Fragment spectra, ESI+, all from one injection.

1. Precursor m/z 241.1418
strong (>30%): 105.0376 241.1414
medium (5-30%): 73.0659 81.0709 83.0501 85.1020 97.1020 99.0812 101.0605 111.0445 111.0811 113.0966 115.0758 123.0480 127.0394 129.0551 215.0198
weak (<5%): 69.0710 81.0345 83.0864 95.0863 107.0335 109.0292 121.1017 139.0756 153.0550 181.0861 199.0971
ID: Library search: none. No confident formula. Fragments with one fitting formula: 115.0758 C6H11O2+, 113.0966 C7H13O+, 101.0605 C5H9O2+, 99.0812 C6H11O+, 97.1020 C7H13+, 85.1020 C6H13+. Observed at 333 s.

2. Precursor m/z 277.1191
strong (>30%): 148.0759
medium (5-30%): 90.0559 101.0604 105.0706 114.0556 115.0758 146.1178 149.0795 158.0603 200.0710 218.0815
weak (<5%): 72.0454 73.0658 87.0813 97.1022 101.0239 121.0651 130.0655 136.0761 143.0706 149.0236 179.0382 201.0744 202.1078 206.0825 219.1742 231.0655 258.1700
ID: Tentative composition C14H17N2O4+. Observed at 351 s.
Peak assignments: 73.0658 C4H9O+; 90.0559 C3H8NO2+ (loss of C11H9NO2); 101.0604 C5H9O2+ (loss of C9H8N2O2); 105.0706 C8H9+ (loss of C6H8N2O4); 114.0556 C5H8NO2+ (loss of C9H9NO2); 115.0758 C6H11O2+ (loss of C8H6N2O2); 136.0761 C8H10NO+ (loss of C6H7NO3); 143.0706 C7H11O3+ (loss of C7H6N2O); 148.0759 C9H10NO+ (loss of C5H7NO3); 158.0603 C10H8NO+ (loss of C4H9NO3); 200.0710 C12H10NO2+ (loss of C2H7NO2); 218.0815 C12H12NO3+ (loss of C2H5NO); 231.0655 C13H11O4+ (loss of CH6N2)

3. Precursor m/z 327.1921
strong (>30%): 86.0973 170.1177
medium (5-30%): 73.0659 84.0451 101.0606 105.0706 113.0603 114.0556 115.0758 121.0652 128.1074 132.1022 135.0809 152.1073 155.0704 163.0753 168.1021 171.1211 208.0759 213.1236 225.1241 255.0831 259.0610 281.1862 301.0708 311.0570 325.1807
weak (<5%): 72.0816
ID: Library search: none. Ranked ion formulas (unconfirmed): C16H27N2O5+ 0.63. The first would be C16H26N2O5 as [M+H]+. Assuming C16H27N2O5+: fragment formulas: 281.1862 C15H25N2O3+, 225.1241 C11H17N2O3+, 213.1236 C10H17N2O3+, 170.1177 C9H16NO2+, 168.1021 C9H14NO2+, 163.0753 C10H11O2+, 155.0704 C8H11O3+, 152.1073 C9H14NO+, 135.0809 C9H11O+, 132.1022 C6H14NO2+, 128.1074 C7H14NO+, 121.0652 C8H9O+, 115.0758 C6H11O2+, 114.0556 C5H8NO2+, 113.0603 C6H9O2+, 105.0706 C8H9+, 101.0606 C5H9O2+, 86.0973 C5H12N+, 84.0451 C4H6NO+, 73.0659 C4H9O+, 72.0816 C4H10N+. Observed at 361 s.

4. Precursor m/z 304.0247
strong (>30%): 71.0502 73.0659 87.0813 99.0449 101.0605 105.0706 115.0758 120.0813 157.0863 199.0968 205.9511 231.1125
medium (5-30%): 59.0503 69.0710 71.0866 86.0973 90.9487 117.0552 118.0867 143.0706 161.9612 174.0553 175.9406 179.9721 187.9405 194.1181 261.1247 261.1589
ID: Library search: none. No confident formula. Fragments with one fitting formula: 117.0552 C5H9O3+, 101.0605 C5H9O2+, 99.0449 C5H7O2+, 87.0813 C5H11O+, 86.0973 C5H12N+. Often a marker: 86.0973 (leucine or isoleucine immonium); isomers are possible. Observed at 341 s.

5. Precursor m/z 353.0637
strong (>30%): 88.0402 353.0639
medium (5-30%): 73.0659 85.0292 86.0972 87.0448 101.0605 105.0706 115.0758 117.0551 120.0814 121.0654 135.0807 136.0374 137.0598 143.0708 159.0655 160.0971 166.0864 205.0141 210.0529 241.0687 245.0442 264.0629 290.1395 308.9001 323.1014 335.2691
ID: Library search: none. No confident formula. Fragments with one fitting formula: 143.0708 C7H11O3+, 135.0807 C9H11O+, 121.0654 C8H9O+, 120.0814 C8H10N+, 117.0551 C5H9O3+, 115.0758 C6H11O2+, 105.0706 C8H9+, 101.0605 C5H9O2+, 88.0402 C3H6NO2+, 87.0448 C4H7O2+, 86.0972 C5H12N+, 85.0292 C4H5O2+. Often a marker: 120.0814 (phenylalanine immonium), 86.0972 (leucine or isoleucine immonium); isomers are possible. Observed at 360 s.

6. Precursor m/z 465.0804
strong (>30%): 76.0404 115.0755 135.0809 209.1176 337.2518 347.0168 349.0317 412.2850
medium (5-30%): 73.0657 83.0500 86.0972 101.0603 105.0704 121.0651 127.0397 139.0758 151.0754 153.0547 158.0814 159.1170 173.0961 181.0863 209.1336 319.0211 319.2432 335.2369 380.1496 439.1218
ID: Tentative composition C24H22BrN2O3+. Observed at 363 s.
Ranked candidates for C24H21BrN2O3 [M+H]+: COc1ccc(C2Oc3ccc(Br)cc3C3CC(c4ccccc4)=NN32)cc1OC (0.20); none of these (0.80)
Peak assignments: 73.0657 C4H9O+; 76.0404 C2H6NO2+; 83.0500 C5H7O+; 86.0972 C5H12N+; 101.0603 C5H9O2+; 105.0704 C8H9+; 115.0755 C6H11O2+; 121.0651 C8H9O+; 127.0397 C6H7O3+; 135.0809 C9H11O+; 139.0758 C8H11O2+; 151.0754 C9H11O2+; 153.0547 C8H9O3+; 158.0814 C7H12NO3+; 159.1170 C12H15+; 173.0961 C12H13O+; 181.0863 C10H13O3+; 209.1176 C12H17O3+; 209.1336 C16H17+; 319.0211 C15H14BrNO2+•; 347.0168 C16H14BrNO3+•; 349.0317 C16H16BrNO3+•

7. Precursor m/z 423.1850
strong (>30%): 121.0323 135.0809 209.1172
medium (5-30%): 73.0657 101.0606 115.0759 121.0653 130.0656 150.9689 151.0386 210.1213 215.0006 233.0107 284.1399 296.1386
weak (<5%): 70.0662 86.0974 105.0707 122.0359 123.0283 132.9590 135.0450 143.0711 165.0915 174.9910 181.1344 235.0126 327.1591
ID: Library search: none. No confident formula. Fragments with one fitting formula: 135.0809 C9H11O+, 130.0656 C9H8N+, 121.0653 C8H9O+, 115.0759 C6H11O2+, 101.0606 C5H9O2+, 73.0657 C4H9O+. Observed at 346 s.

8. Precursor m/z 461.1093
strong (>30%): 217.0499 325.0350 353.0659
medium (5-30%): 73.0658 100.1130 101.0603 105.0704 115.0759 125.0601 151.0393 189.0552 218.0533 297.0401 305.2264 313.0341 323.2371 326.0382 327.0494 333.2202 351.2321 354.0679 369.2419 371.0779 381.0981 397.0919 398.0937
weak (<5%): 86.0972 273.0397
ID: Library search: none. No confident formula. Fragments with one fitting formula: 125.0601 C7H9O2+, 115.0759 C6H11O2+, 105.0704 C8H9+, 101.0603 C5H9O2+, 100.1130 C6H14N+, 73.0658 C4H9O+. Observed at 348 s.

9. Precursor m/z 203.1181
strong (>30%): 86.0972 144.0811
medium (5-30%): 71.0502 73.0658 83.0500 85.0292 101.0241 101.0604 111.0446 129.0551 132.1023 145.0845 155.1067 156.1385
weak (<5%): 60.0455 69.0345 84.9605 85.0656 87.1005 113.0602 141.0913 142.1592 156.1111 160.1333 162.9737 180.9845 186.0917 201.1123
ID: Likely formula C12H14N2O ([M+H]+, ion C12H15N2O+). Likely class: Indoles and derivatives. Observed at 331 s.
Ranked candidates for C12H14N2O [M+H]+: N-Acetyltryptamine, CC(=O)NCCc1c[nH]c2ccccc12 (0.23); none of these (0.77)
Peak assignments: 71.0502 C4H7O+ (loss of C8H8N2); 73.0658 C4H9O+ (loss of C8H6N2); 83.0500 C5H7O+ (loss of C7H8N2); 144.0811 C10H10N+ (loss of C2H5NO); 186.0917 C12H12NO+ (loss of NH3)

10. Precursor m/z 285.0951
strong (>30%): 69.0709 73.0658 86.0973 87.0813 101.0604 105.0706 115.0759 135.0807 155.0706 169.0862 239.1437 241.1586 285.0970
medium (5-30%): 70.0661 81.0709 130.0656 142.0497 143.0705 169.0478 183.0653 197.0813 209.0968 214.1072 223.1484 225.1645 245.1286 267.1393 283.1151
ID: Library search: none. No confident formula. Fragments with one fitting formula: 142.0497 C6H8NO3+, 130.0656 C9H8N+, 115.0759 C6H11O2+, 105.0706 C8H9+, 101.0604 C5H9O2+, 87.0813 C5H11O+, 73.0658 C4H9O+, 70.0661 C4H8N+. Often a marker: 130.0656 (indole methylene), 70.0661 (proline immonium); isomers are possible. Observed at 344 s.

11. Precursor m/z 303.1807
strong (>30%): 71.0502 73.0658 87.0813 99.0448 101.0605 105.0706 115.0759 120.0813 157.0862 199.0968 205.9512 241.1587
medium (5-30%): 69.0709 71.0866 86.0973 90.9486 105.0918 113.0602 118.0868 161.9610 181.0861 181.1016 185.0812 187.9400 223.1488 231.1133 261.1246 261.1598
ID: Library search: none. No confident formula. Fragments with one fitting formula: 120.0813 C8H10N+, 118.0868 C5H12NO2+, 115.0759 C6H11O2+, 113.0602 C6H9O2+, 105.0918 C5H13O2+, 101.0605 C5H9O2+, 99.0448 C5H7O2+, 87.0813 C5H11O+, 86.0973 C5H12N+, 73.0658 C4H9O+. Often a marker: 120.0813 (phenylalanine immonium), 86.0973 (leucine or isoleucine immonium); isomers are possible. Observed at 342 s.

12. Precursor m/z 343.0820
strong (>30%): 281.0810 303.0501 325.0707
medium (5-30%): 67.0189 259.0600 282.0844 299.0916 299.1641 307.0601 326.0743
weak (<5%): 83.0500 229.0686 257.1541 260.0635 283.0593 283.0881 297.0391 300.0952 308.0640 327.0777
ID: Tentative composition C18H15O7+. Observed at 328 s.
Peak assignments: 67.0189 C4H3O+; 259.0600 C14H11O5+ (loss of C4H4O2); 281.0810 C17H13O4+ (loss of CH2O3); 299.0916 C17H15O5+ (loss of CO2); 303.0501 C15H11O7+ (loss of C3H4); 307.0601 C18H11O5+ (loss of 2 H2O); 325.0707 C18H13O6+ (loss of H2O)

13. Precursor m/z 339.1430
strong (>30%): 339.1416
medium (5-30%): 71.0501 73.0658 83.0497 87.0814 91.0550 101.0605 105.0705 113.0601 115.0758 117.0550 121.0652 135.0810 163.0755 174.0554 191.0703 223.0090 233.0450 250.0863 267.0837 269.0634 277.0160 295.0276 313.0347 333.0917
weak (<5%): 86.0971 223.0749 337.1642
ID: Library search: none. No confident formula. Fragments with one fitting formula: 135.0810 C9H11O+, 121.0652 C8H9O+, 117.0550 C5H9O3+, 115.0758 C6H11O2+, 113.0601 C6H9O2+, 105.0705 C8H9+, 101.0605 C5H9O2+, 91.0550 C7H7+, 87.0814 C5H11O+, 86.0971 C5H12N+, 83.0497 C5H7O+, 71.0501 C4H7O+. Often a marker: 91.0550 (benzyl or tropylium), 86.0971 (leucine or isoleucine immonium); isomers are possible. Observed at 345 s.

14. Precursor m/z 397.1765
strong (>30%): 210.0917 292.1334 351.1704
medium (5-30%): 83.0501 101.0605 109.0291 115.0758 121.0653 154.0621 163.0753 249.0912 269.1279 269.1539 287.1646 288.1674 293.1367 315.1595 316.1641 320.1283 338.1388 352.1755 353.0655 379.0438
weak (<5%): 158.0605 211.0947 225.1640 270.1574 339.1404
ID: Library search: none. Ranked ion formulas (unconfirmed): C22H25N2O5+ 0.77. The first would be C22H24N2O5 as [M+H]+. Assuming C22H25N2O5+: assigned ions: 351.1704 C21H23N2O3+, 338.1388 C20H20NO4+, 320.1283 C20H18NO3+, 315.1595 C19H23O4+, 292.1334 C19H18NO2+, 287.1646 C18H23O3+, 269.1539 C18H21O2+, 269.1279 C16H17N2O2+, 249.0912 C17H13O2+, 225.1640 C17H21+, 210.0917 C14H12NO+, 163.0753 C10H11O2+, 158.0605 C10H8NO+, 121.0653 C8H9O+, 115.0758 C6H11O2+, 109.0291 C6H5O2+, 101.0605 C5H9O2+, 83.0501 C5H7O+. Observed at 341 s.

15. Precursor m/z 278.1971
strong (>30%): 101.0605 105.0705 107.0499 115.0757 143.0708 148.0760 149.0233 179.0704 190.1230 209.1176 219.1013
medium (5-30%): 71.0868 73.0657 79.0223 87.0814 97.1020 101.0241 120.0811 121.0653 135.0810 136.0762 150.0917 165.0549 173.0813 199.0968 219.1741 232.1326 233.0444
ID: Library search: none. Ranked ion formulas (unconfirmed): C13H28NO5+ 0.28. Fragments with one fitting formula: 115.0757 C6H11O2+, 101.0605 C5H9O2+, 97.1020 C7H13+, 87.0814 C5H11O+, 73.0657 C4H9O+. Observed at 359 s.

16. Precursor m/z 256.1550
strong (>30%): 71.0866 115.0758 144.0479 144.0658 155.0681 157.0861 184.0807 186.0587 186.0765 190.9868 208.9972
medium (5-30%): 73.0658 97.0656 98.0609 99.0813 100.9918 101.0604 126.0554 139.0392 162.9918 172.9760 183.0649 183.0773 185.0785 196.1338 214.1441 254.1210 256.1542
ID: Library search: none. No confident formula. Precursor loses C2H2O to 214.1441, C2H4O2 to 196.1338. Fragments with one fitting formula: 144.0658 C6H10NO3+, 126.0554 C6H8NO2+, 115.0758 C6H11O2+, 101.0604 C5H9O2+, 99.0813 C6H11O+, 98.0609 C5H8NO+, 97.0656 C6H9O+, 73.0658 C4H9O+. Observed at 338 s.

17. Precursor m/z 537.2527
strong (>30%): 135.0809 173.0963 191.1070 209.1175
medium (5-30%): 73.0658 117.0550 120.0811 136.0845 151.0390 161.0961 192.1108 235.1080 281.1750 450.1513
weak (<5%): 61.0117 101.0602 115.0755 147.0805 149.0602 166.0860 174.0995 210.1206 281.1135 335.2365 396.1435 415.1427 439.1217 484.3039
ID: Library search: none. No confident formula. Fragments with one fitting formula: 135.0809 C9H11O+, 120.0811 C8H10N+, 117.0550 C5H9O3+. Observed at 360 s.

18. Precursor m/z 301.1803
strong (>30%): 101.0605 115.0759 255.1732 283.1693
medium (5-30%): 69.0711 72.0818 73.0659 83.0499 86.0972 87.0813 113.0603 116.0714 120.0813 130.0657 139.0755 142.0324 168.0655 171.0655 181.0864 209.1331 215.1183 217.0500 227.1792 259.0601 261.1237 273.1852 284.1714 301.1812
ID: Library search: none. No confident formula. Fragments with one fitting formula: 120.0813 C8H10N+, 115.0759 C6H11O2+, 113.0603 C6H9O2+, 101.0605 C5H9O2+, 87.0813 C5H11O+, 86.0972 C5H12N+, 83.0499 C5H7O+. Often a marker: 120.0813 (phenylalanine immonium), 86.0972 (leucine or isoleucine immonium); isomers are possible. Observed at 331 s.

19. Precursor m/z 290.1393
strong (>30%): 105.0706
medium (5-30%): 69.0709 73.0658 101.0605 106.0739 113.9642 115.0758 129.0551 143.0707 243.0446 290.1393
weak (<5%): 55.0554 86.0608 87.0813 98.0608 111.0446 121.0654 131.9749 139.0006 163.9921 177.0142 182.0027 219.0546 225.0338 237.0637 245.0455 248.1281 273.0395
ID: Tentative composition C16H20NO4+. Observed at 347 s.
Peak assignments: 69.0709 C5H9+; 73.0658 C4H9O+; 101.0605 C5H9O2+ (loss of C11H11NO2); 105.0706 C8H9+ (loss of C8H11NO4); 115.0758 C6H11O2+ (loss of C10H9NO2); 129.0551 C6H9O3+ (loss of C10H11NO); 143.0707 C7H11O3+ (loss of C9H9NO); 290.1393 precursor

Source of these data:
Organism: Fusarium fujikuroi
MS platform: Q Exactive
Medium: low-nitrogen ICI medium (6 mM NH4NO3)
Treatment: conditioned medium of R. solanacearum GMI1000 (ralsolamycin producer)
Material: culture extract
Data set: Fusarium
Tags: Co-Culture 10% ICI 100% ICI
